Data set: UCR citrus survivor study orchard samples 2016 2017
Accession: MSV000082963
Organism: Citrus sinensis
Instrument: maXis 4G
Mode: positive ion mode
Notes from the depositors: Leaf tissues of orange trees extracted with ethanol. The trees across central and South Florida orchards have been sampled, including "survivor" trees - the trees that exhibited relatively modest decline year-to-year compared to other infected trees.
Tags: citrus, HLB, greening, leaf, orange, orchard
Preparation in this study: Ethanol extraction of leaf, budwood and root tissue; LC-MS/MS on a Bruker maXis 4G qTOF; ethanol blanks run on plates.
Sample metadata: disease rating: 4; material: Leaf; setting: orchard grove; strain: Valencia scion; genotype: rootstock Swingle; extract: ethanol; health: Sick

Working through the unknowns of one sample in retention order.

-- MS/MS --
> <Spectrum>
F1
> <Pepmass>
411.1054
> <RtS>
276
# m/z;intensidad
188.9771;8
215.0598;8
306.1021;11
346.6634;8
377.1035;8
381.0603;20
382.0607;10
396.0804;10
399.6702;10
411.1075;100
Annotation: Composition C20H20NaO8+; not identified further. A better scan would help confirm this.

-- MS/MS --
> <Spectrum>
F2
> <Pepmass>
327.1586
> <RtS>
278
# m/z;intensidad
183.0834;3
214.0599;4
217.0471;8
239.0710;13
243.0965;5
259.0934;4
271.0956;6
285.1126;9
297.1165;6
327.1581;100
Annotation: Composition C20H23O4+; not identified further.

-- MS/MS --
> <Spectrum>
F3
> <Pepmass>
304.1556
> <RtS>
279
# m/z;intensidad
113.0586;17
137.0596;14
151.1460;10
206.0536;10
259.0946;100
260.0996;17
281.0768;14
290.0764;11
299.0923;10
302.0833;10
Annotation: Ranked ion formulas (unconfirmed): C17H22NO4+ (score 0.20, explains 34%).

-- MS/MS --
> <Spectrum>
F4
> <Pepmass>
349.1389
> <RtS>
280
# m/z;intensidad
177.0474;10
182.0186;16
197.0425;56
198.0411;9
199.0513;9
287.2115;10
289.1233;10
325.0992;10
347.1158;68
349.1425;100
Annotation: Composition C20H22NaO4+; not identified further. Another ion of the same compound would help confirm this. Some main peaks are unassigned, so the spectrum may be mixed.

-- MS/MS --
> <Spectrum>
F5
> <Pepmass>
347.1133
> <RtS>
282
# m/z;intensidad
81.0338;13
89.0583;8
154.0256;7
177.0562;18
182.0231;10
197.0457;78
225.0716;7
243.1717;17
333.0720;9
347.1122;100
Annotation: Best ion formula, uncertain: C18H19O7+.
Assigned peaks: 81.0338 C5H5O+; 89.0583 C4H9O2+; 197.0457 C9H9O5+; 347.1122 C18H19O7+ precursor
Possible structures for C18H18O7 [M+H]+ (probability): COc1ccc(C2CC(=O)c3c(cc(OC)c(O)c3OC)O2)cc1O (0.19); 5,2'-Dihydroxy-7,8,6'-trimethoxyflavanone, COc1cc(O)c2c(c1OC)OC(c1c(O)cccc1OC)CC2=O (0.08); 3',5-Dihydroxy-4',6,7-trimethoxyflavanone, COc1ccc(C2CC(=O)c3c(cc(OC)c(OC)c3O)O2)cc1O (0.07); 5,2'-Dihydroxy-6,7,6'-trimethoxyflavanone, COc1cc2c(c(O)c1OC)C(=O)CC(c1c(O)cccc1OC)O2 (0.03); none of these (0.63)

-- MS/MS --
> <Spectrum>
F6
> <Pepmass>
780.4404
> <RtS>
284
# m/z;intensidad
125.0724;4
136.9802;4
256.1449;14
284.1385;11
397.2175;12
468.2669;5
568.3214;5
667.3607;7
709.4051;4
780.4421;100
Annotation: Likely formula C39H57N9O8 ([M+H]+, ion C39H58N9O8+). Class: Carboxylic acids and derivatives. A better scan would help confirm this.
Assigned peaks: 256.1449 C15H18N3O+; 709.4051 C36H53N8O7+; 780.4421 C39H58N9O8+ precursor

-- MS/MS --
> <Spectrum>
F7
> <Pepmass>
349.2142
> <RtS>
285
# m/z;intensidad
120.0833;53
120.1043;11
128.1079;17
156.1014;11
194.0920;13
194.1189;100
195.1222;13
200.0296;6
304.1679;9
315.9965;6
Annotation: Likely formula C19H28N2O4 ([M+H]+, ion C19H29N2O4+). A better scan would help confirm this.
Assigned peaks: 128.1079 C7H14NO+; 156.1014 C8H14NO2+; 194.1189 C11H16NO2+

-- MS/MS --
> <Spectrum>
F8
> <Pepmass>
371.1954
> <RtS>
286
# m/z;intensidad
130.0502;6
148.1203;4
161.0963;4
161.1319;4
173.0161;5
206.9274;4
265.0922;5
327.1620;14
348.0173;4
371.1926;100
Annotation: Best ion formula, uncertain: C19H28N2NaO4+. Another ion of the same compound would help confirm this.

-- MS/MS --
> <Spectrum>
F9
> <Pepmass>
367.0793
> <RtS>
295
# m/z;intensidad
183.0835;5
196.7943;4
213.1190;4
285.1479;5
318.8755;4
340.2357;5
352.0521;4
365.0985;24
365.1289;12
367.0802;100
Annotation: Best ion formula, uncertain: C18H16NaO7+.

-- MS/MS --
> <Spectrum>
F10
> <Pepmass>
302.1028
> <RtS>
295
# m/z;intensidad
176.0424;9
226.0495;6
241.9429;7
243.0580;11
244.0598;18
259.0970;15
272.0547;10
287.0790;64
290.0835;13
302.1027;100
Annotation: Likely formula C16H15NO5 ([M+H]+, ion C16H16NO5+).
Assigned peaks: 226.0495 C13H8NO3+; 244.0598 C13H10NO4+; 259.0970 C15H15O4+; 272.0547 C14H10NO5+; 302.1027 C16H16NO5+ precursor
Possible structures for C16H15NO5 [M+H]+ (probability): Citrusinine I, COc1cc(O)c2c(=O)c3cccc(O)c3n(C)c2c1OC (0.08); Citpressine I, COc1cc(O)c2c(=O)c3ccc(O)c(OC)c3n(C)c2c1 (0.04); grandisine I, COc1cc(O)c2c(=O)c3ccc(OC)c(O)c3n(C)c2c1 (0.03); none of these (0.85)

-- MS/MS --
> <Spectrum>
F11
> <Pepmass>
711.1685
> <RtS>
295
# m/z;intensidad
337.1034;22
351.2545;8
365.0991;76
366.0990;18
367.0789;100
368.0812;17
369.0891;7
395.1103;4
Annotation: Best ion formula, uncertain: C36H32NaO14+.

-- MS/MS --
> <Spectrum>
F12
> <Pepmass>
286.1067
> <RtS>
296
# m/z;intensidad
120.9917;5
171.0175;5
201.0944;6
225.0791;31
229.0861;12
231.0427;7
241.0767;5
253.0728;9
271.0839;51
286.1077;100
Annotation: Likely formula C16H15NO4 ([M+H]+, ion C16H16NO4+).
Assigned peaks: 229.0861 C14H13O3+; 286.1077 C16H16NO4+ precursor
Possible structures for C16H15NO4 [M+H]+ (probability): 2-hydroxy-1,3-dimethoxy-10-methylacridin-9-one, COc1cc2c(c(OC)c1O)c(=O)c1ccccc1n2C (0.12); 1-hydroxy-3,5-dimethoxy-4-methyl-10H-acridin-9-one, COc1cc(O)c2c(=O)c3cccc(OC)c3[nH]c2c1C (0.03); none of these (0.85)

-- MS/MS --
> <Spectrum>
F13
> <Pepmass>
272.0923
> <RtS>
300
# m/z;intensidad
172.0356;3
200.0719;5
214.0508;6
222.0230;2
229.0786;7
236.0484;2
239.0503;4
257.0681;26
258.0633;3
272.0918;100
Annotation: Likely formula C15H13NO4 ([M+H]+, ion C15H14NO4+).
Assigned peaks: 200.0719 C12H10NO2+; 214.0508 C12H8NO3+; 272.0918 C15H14NO4+ precursor

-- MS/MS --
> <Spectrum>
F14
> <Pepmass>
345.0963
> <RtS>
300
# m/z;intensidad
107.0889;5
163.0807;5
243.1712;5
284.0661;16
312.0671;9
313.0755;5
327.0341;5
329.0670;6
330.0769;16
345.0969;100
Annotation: Likely formula C18H16O7 ([M+H]+, ion C18H17O7+).

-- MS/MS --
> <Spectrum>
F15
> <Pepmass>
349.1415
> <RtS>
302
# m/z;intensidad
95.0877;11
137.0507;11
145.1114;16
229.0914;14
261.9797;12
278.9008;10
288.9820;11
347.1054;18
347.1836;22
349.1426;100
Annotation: Best ion formula, uncertain: C20H22NaO4+. Another ion of the same compound would help confirm this. Some main peaks are unassigned, so the spectrum may be mixed.

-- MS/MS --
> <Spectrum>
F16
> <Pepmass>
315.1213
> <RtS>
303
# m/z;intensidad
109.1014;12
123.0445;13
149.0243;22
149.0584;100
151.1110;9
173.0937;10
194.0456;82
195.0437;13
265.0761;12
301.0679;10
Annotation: [M+H]+ of C18H18O5; best candidate, uncertain: Diethylene glycol dibenzoate, O=C(OCCOCCOC(=O)c1ccccc1)c1ccccc1. A better scan would help confirm this.
Assigned peaks: 109.1014 C8H13+; 123.0445 C7H7O2+; 149.0243 C8H5O3+; 149.0584 C9H9O2+; 151.1110 C10H15O+; 195.0437 C13H7O2+
Possible structures for C18H18O5 [M+H]+ (probability): Diethylene glycol dibenzoate, O=C(OCCOCCOC(=O)c1ccccc1)c1ccccc1 (0.53); none of these (0.47)

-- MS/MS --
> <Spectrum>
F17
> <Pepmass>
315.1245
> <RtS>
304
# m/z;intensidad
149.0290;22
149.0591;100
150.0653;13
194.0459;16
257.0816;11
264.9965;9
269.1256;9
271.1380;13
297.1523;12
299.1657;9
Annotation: Likely Diethylene glycol dibenzoate, O=C(OCCOCCOC(=O)c1ccccc1)c1ccccc1 (C18H18O5, [M+H]+). A better scan would help confirm this.
Assigned peaks: 149.0591 C9H9O2+ (*CCOC(=O)c1ccccc1); 257.0816 C15H13O4+
Possible structures for C18H18O5 [M+H]+ (probability): Diethylene glycol dibenzoate, O=C(OCCOCCOC(=O)c1ccccc1)c1ccccc1 (0.83); none of these (0.17)

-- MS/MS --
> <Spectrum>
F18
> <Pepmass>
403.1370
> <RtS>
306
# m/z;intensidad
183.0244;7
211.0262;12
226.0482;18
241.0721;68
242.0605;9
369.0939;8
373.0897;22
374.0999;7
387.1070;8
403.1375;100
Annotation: Tentatively Nobiletin, COc1ccc(-c2cc(=O)c3c(OC)c(OC)c(OC)c(OC)c3o2)cc1OC or a related isomer (C21H22O8, [M+H]+).
Assigned peaks: 241.0721 C11H13O6+; 369.0939 C20H17O7+; 373.0897 C19H17O8+; 387.1070 C20H19O8+; 403.1375 C21H23O8+ precursor
Possible structures for C21H22O8 [M+H]+ (probability): Nobiletin, COc1ccc(-c2cc(=O)c3c(OC)c(OC)c(OC)c(OC)c3o2)cc1OC (0.11); 2-(2,6-dimethoxyphenyl)-5,6,7,8-tetramethoxychromen-4-one, COc1cccc(OC)c1-c1cc(=O)c2c(OC)c(OC)c(OC)c(OC)c2o1 (0.09); none of these (0.80)

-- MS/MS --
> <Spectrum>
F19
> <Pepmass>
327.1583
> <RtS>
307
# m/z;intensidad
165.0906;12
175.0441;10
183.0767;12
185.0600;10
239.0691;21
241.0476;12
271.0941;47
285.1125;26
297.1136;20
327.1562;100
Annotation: Best ion formula, uncertain: C20H23O4+.
Assigned peaks: 165.0906 C10H13O2+; 185.0600 C12H9O2+; 239.0691 C15H11O3+; 241.0476 C14H9O4+; 271.0941 C16H15O4+; 285.1125 C17H17O4+; 297.1136 C18H17O4+; 327.1562 C20H23O4+ precursor

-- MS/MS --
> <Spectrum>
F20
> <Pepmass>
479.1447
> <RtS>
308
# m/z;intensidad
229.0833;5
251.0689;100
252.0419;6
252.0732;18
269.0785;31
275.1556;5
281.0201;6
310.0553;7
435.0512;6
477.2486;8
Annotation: Composition C28H24NaO6+; not identified further. A better scan would help confirm this.
Assigned peaks: 229.0833 C12H14NaO3+

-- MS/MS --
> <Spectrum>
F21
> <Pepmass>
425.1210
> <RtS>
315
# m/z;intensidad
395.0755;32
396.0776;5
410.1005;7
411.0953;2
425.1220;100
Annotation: Likely Nobiletin, COc1ccc(-c2cc(=O)c3c(OC)c(OC)c(OC)c(OC)c3o2)cc1OC (C21H22O8, [M+Na]+). Class: Flavonoids.
Assigned peaks: 395.0755 C19H16NaO8+; 425.1220 C21H22NaO8+ precursor
Possible structures for C21H22O8 [M+Na]+ (probability): Nobiletin, COc1ccc(-c2cc(=O)c3c(OC)c(OC)c(OC)c(OC)c3o2)cc1OC (0.72); none of these (0.28)

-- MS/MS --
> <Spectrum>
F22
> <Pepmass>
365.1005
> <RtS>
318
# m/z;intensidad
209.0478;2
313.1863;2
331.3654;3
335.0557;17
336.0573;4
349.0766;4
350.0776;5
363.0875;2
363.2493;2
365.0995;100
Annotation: Likely formula C19H18O6 ([M+Na]+, ion C19H18NaO6+).

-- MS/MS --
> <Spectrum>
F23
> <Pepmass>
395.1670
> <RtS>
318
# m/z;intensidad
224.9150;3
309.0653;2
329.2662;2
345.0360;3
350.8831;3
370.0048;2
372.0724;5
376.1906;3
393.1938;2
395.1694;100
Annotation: Composition C18H28NaO8+; not identified further. Another ion of the same compound would help confirm this.

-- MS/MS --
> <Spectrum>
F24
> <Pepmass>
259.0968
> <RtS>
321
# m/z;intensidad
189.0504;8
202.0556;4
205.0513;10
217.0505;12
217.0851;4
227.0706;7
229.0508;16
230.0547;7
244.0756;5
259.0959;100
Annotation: Composition C15H15O4+; not identified further. A better scan would help confirm this.

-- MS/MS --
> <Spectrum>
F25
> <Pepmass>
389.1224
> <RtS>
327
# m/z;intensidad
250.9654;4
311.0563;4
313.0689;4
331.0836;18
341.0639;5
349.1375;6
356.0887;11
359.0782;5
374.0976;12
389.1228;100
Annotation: Tentatively Artemetin, COc1ccc(-c2oc3cc(OC)c(OC)c(O)c3c(=O)c2OC)cc1OC or a related isomer (C20H20O8, [M+H]+).

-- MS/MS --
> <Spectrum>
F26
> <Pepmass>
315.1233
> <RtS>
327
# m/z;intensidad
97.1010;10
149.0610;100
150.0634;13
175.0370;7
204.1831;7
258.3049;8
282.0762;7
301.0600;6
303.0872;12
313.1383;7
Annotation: Composition C18H19O5+; not identified further. A better scan would help confirm this.

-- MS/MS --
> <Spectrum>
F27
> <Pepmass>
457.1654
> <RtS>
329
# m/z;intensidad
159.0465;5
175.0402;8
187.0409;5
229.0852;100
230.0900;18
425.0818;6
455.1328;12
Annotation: Best ion formula, uncertain: C28H25O6+. Another ion of the same compound would help confirm this.
Assigned peaks: 175.0402 C10H7O3+; 229.0852 C14H13O3+

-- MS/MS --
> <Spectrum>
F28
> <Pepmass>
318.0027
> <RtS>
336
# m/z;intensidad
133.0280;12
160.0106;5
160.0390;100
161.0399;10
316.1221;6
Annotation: Composition C11H13NO4PS2+; not identified further.

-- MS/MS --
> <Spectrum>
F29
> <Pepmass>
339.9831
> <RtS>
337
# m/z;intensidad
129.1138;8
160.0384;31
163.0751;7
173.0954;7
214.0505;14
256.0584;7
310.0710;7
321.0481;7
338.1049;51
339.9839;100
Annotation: Composition C11H12NNaO4PS2+; not identified further. Another ion of the same compound would help confirm this.

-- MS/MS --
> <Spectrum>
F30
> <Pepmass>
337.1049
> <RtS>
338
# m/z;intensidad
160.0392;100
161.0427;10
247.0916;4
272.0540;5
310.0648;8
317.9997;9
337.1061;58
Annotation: Best ion formula, uncertain: C18H18NaO5+. Another ion of the same compound would help confirm this. Some main peaks are unassigned, so the spectrum may be mixed.
